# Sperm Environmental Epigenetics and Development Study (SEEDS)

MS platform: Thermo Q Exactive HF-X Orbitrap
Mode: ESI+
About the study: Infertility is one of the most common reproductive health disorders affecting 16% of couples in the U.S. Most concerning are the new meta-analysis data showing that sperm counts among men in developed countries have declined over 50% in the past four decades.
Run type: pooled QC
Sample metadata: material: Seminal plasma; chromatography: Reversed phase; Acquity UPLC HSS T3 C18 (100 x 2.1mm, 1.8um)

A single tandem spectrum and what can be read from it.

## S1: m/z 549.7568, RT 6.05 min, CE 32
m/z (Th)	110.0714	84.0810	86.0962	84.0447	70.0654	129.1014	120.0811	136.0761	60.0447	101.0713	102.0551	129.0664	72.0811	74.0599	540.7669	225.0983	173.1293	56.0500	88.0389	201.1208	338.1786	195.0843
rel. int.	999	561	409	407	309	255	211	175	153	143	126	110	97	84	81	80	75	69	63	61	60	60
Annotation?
Low-mass fragments fit 136.0761 C8H10NO+, 129.0664 C5H9N2O2+, 120.0811 C8H10N+, 110.0714 C5H8N3+, 102.0551 C4H8NO2+, 101.0713 C4H9N2O+, 88.0389 C3H6NO2+, 86.0962 C5H12N+, 84.0810 C5H10N+, 84.0447 C4H6NO+, 74.0599 C3H8NO+, 72.0811 C4H10N+, 70.0654 C4H8N+, 60.0447 C2H6NO+, 56.0500 C3H6N+. No formula scored well. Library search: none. The spectrum may be mixed.
